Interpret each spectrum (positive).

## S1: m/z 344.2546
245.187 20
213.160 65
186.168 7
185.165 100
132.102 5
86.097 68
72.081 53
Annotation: Tentatively Val-Leu-Ile, CCC(C)C(NC(=O)C(CC(C)C)NC(=O)C(N)C(C)C)C(=O)O or a related isomer (C17H33N3O4, [M+H]+). Likely class: Polypeptides. Estimated probability 0.52. tR 11.5 min.
Ranked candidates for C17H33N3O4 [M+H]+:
- Val-Ile-Ile, CCC(C)C(NC(=O)C(NC(=O)C(N)C(C)C)C(C)CC)C(=O)O 6%
- Val-Ile-Leu, CCC(C)C(NC(=O)C(N)C(C)C)C(=O)NC(CC(C)C)C(=O)O 4%
- Val-Leu-Ile, CCC(C)C(NC(=O)C(CC(C)C)NC(=O)C(N)C(C)C)C(=O)O 3%
- none of these 87%
Peaks:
- m/z 245.187 C12H25N2O3+ (C5H9NO lost)
- m/z 213.160 C11H21N2O2+
- m/z 185.165 C10H21N2O+
- m/z 132.102 C6H14NO2+
- m/z 86.097 C5H12N+
- m/z 72.081 C4H10N+

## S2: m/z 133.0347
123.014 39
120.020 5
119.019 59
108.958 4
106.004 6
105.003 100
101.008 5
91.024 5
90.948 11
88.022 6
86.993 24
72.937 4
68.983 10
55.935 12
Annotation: Probably not a sample metabolite as such: magnesium adduct ion, MgC3H9O4+. Estimated probability 0.97. tR 11.5 min.

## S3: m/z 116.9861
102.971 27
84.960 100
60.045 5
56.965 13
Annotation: Reads as inorganic or metal-containing ion. Estimated probability 0.80. tR 11.5 min.

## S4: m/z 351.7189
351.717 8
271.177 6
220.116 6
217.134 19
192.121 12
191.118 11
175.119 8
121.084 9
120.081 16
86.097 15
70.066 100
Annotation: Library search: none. No confident formula. Low-mass fragments fit 120.081 C8H10N+, 86.097 C5H12N+, 70.066 C4H8N+. tR 11.5 min.

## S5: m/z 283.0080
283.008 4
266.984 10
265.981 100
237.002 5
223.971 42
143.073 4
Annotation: Tentatively 5-Bromo-tryptophan, NC(Cc1c[nH]c2ccc(Br)cc12)C(=O)O or a related isomer (C11H11BrN2O2, [M+H]+). Estimated probability 0.51. tR 11.6 min.
Ranked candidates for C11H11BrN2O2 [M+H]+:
- 5-Bromo-tryptophan, NC(Cc1c[nH]c2ccc(Br)cc12)C(=O)O 22%
- 2-amino-3-(6-bromo-1H-indol-3-yl)propanoic acid, NC(Cc1c[nH]c2cc(Br)ccc12)C(=O)O 18%
- none of these 60%
Peaks:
- m/z 283.008 C11H12BrN2O2+ precursor
- m/z 265.981 C11H9BrNO2+ (NH3 lost)
- m/z 237.002 C10H10BrN2+ (CH2O2 lost)
- m/z 223.971 C9H7BrNO+ (C2H5NO lost)

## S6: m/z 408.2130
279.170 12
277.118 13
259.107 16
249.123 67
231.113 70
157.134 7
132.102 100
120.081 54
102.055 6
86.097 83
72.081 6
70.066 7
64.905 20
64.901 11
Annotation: Tentatively Glu-Phe-Ile, CCC(C)C(NC(=O)C(Cc1ccccc1)NC(=O)C(N)CCC(=O)O)C(=O)O or a related isomer (C20H29N3O6, [M+H]+). Likely class: Polypeptides. Estimated probability 0.52. tR 11.6 min.
Ranked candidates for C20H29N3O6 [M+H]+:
- Glu-Phe-Ile, CCC(C)C(NC(=O)C(Cc1ccccc1)NC(=O)C(N)CCC(=O)O)C(=O)O 8%
- Glu-Phe-Leu, CC(C)CC(NC(=O)C(Cc1ccccc1)NC(=O)C(N)CCC(=O)O)C(=O)O 7%
- none of these 85%
Peaks:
- m/z 279.170 C15H23N2O3+
- m/z 277.118 C14H17N2O4+
- m/z 259.107 C14H15N2O3+
- m/z 249.123 C13H17N2O3+
- m/z 231.113 C13H15N2O2+
- m/z 157.134 C8H17N2O+
- m/z 132.102 C6H14NO2+
- m/z 120.081 C8H10N+
- m/z 102.055 C4H8NO2+
- m/z 86.097 C5H12N+
- m/z 72.081 C4H10N+
- m/z 70.066 C4H8N+

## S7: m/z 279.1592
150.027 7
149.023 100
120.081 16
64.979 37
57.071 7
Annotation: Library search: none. No confident formula. Low-mass fragments fit 120.081 C8H10N+, 57.071 C4H9+. tR 11.6 min.

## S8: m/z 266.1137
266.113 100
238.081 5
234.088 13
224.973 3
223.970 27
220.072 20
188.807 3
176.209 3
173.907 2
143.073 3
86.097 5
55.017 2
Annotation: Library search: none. No confident formula. Losses from the precursor: CH4O to 234.088, C2H6O to 220.072. Low-mass fragments fit 86.097 C5H12N+. tR 11.6 min.

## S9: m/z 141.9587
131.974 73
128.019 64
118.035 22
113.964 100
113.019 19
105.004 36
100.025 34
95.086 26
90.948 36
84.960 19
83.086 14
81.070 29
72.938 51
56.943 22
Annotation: Probably not a sample metabolite as such: iron adduct ion, FeC3H4NO2+. Estimated probability 0.93. tR 11.6 min.

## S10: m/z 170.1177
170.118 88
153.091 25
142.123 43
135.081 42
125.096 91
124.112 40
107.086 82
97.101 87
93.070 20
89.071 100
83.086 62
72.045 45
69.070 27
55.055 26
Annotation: Composition C9H16NO2+; not identified further. Estimated probability 1.00. tR 11.7 min.
Peaks:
- m/z 170.118 C9H16NO2+ precursor
- m/z 153.091 C9H13O2+ (NH3 lost)
- m/z 142.123 C8H16NO+ (CO lost)
- m/z 135.081 C9H11O+ (H2O + NH3 lost)
- m/z 125.096 C8H13O+ (CH3NO lost)
- m/z 124.112 C8H14N+ (CH2O2 lost)
- m/z 107.086 C8H11+ (CH5NO2 lost)
- m/z 97.101 C7H13+ (C2H3NO2 lost)
- m/z 93.070 C7H9+ (C2H7NO2 lost)
- m/z 83.086 C6H11+ (C3H5NO2 lost)
- m/z 72.045 C3H6NO+ (C6H10O lost)
- m/z 69.070 C5H9+
- m/z 55.055 C4H7+

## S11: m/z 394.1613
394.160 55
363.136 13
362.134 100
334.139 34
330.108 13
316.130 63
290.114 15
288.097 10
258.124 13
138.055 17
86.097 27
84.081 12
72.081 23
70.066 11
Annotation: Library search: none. No confident formula. Low-mass fragments fit 138.055 C7H8NO2+, 86.097 C5H12N+, 84.081 C5H10N+, 72.081 C4H10N+, 70.066 C4H8N+. tR 11.7 min.

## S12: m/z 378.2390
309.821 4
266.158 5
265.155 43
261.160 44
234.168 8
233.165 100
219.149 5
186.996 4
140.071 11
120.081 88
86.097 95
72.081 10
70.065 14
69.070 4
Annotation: Tentatively Ile-Phe-Val, CCC(C)C(N)C(=O)NC(Cc1ccccc1)C(=O)NC(C(=O)O)C(C)C or a related isomer (C20H31N3O4, [M+H]+). Estimated probability 0.56. tR 11.7 min.
Ranked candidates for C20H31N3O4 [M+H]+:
- Ile-Phe-Val, CCC(C)C(N)C(=O)NC(Cc1ccccc1)C(=O)NC(C(=O)O)C(C)C 56%
- none of these 44%
Peaks:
- m/z 265.155 C14H21N2O3+
- m/z 261.160 C15H21N2O2+
- m/z 233.165 C14H21N2O+
- m/z 219.149 C13H19N2O+
- m/z 140.071 C7H10NO2+
- m/z 120.081 C8H10N+
- m/z 86.097 C5H12N+
- m/z 72.081 C4H10N+
- m/z 70.065 C4H8N+
- m/z 69.070 C5H9+

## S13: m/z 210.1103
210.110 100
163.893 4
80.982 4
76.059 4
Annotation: Tentative composition C9H17NNaO3+. tR 11.7 min.

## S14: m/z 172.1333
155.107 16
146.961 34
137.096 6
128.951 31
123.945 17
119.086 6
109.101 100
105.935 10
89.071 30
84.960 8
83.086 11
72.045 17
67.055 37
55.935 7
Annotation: Likely formula C9H14O2 ([M+NH4]+, ion C9H18NO2+). This scan alone may not settle the call. Estimated probability 0.89. tR 11.7 min.
Peaks:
- m/z 155.107 C9H15O2+ (NH3 lost)
- m/z 137.096 C9H13O+ (H2O + NH3 lost)
- m/z 119.086 C9H11+ (2 H2O + NH3 lost)
- m/z 109.101 C8H13+ (CH5NO2 lost)
- m/z 83.086 C6H11+ (C3H7NO2 lost)
- m/z 67.055 C5H7+

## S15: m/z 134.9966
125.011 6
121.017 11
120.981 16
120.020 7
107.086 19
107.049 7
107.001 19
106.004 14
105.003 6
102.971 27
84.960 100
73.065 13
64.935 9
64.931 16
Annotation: Reads as metal adduct ion. Estimated probability 0.83. tR 11.8 min.

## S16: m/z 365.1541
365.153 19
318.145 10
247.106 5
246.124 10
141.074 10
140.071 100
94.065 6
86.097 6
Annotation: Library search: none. Candidate ion formulas, none certain: C14H25N2O9+ 0.20. Low-mass fragments fit 140.071 C7H10NO2+, 94.065 C6H8N+, 86.097 C5H12N+. tR 11.9 min.

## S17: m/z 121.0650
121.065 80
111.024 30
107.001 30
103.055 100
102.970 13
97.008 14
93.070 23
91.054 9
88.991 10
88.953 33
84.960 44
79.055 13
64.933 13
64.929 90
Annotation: Composition C8H9O+; not identified further. Much of the strong signal is not assigned to this ion. tR 11.9 min.

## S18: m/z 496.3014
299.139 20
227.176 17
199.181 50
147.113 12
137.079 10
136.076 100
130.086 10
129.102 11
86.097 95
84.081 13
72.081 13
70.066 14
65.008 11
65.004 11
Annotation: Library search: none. Candidate ion formulas, none certain: C25H42N3O7+ 0.25. Low-mass fragments fit 147.113 C6H15N2O2+, 136.076 C8H10NO+, 130.086 C6H12NO2+, 129.102 C6H13N2O+, 86.097 C5H12N+, 84.081 C5H10N+, 72.081 C4H10N+, 70.066 C4H8N+. tR 11.9 min.

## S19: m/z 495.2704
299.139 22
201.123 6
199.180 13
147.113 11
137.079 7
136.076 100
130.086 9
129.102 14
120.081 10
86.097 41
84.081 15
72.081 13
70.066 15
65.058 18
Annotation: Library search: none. No confident formula. Low-mass fragments fit 147.113 C6H15N2O2+, 136.076 C8H10NO+, 130.086 C6H12NO2+, 129.102 C6H13N2O+, 120.081 C8H10N+, 86.097 C5H12N+, 84.081 C5H10N+, 72.081 C4H10N+, 70.066 C4H8N+. tR 11.9 min.

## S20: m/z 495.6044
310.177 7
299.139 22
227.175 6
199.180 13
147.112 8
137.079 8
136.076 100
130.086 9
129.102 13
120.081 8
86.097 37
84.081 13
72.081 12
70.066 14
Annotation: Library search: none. No confident formula. Low-mass fragments fit 136.076 C8H10NO+, 130.086 C6H12NO2+, 129.102 C6H13N2O+, 120.081 C8H10N+, 86.097 C5H12N+, 84.081 C5H10N+, 72.081 C4H10N+, 70.066 C4H8N+. tR 11.9 min.

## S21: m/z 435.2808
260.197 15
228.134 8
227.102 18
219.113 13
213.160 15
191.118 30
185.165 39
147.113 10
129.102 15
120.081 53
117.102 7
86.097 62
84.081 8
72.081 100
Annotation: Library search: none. Candidate ion formulas, none certain: C19H39N4O7+ 0.28. Low-mass fragments fit 147.113 C6H15N2O2+, 129.102 C6H13N2O+, 120.081 C8H10N+, 117.102 C5H13N2O+, 86.097 C5H12N+, 84.081 C5H10N+, 72.081 C4H10N+. tR 12.0 min.

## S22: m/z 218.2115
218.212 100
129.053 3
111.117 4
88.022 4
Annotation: Tentative composition C12H28NO2+. tR 12.0 min.

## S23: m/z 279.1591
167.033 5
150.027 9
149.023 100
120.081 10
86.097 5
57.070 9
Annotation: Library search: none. Candidate ion formulas, none certain: C16H23O4+ 0.68. If right, neutral C16H22O4, [M+H]+. Assuming C16H23O4+: peaks explained: 167.033 C8H7O4+, 149.023 C8H5O3+, 57.070 C4H9+. tR 12.1 min.

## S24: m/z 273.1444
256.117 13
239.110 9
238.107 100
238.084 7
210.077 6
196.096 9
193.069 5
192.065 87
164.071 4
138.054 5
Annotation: Tentative composition C12H21N2O5+. Estimated probability 0.85. tR 12.2 min.
Peaks:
- m/z 238.107 C12H16NO4+ (H2O + NH3 lost)
- m/z 210.077 C10H12NO4+ (C2H9NO lost)
- m/z 196.096 C10H14NO3+ (C2H7NO2 lost)
- m/z 192.065 C10H10NO3+ (C2H11NO2 lost)
- m/z 164.071 C9H10NO2+
- m/z 138.054 C7H8NO2+

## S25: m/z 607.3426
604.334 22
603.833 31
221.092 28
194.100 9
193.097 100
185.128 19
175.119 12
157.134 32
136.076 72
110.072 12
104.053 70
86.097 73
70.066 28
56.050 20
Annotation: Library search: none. No confident formula. Low-mass fragments fit 157.134 C8H17N2O+, 136.076 C8H10NO+, 110.072 C5H8N3+, 86.097 C5H12N+, 70.066 C4H8N+, 56.050 C3H6N+. tR 12.2 min.

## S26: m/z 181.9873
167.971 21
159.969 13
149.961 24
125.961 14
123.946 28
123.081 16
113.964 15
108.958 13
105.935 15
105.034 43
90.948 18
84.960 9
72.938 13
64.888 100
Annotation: Reads as inorganic or metal-containing ion. Estimated probability 0.80. tR 12.2 min.

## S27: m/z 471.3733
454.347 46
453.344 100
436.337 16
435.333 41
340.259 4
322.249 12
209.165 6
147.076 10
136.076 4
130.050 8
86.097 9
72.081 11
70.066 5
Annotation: Likely formula C24H44N4O4 ([M+NH4]+, ion C24H48N5O4+). What was isolated is the M+1 isotope of that ion. Estimated probability 0.70. tR 12.3 min.

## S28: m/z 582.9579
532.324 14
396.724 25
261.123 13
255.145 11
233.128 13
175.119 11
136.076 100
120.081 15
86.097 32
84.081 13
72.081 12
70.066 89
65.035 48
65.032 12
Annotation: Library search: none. No confident formula. Low-mass fragments fit 136.076 C8H10NO+, 120.081 C8H10N+, 86.097 C5H12N+, 84.081 C5H10N+, 72.081 C4H10N+, 70.066 C4H8N+. tR 12.4 min.

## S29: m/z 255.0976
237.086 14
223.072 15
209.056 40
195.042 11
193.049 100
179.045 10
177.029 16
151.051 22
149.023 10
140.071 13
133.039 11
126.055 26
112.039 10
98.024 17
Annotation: Composition C11H15N2O5+; not identified further. Estimated probability 0.94. tR 12.4 min.
Peaks:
- m/z 223.072 C10H11N2O4+ (CH4O lost)
- m/z 209.056 C9H9N2O4+ (C2H6O lost)
- m/z 179.045 C8H7N2O3+ (C3H8O2 lost)
- m/z 177.029 C8H5N2O3+ (C3H10O2 lost)
- m/z 151.051 C7H7N2O2+
- m/z 149.023 C8H5O3+
- m/z 140.071 C7H10NO2+
- m/z 133.039 C7H5N2O+
- m/z 126.055 C6H8NO2+
- m/z 112.039 C5H6NO2+
- m/z 98.024 C4H4NO2+

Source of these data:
Sample origin: Pavona decussata
Acquired on: ThermoTM Q-ExactiveTM mass spectrometer
Preparation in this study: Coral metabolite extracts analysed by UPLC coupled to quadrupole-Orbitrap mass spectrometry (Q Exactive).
This injection: material: coral
Study: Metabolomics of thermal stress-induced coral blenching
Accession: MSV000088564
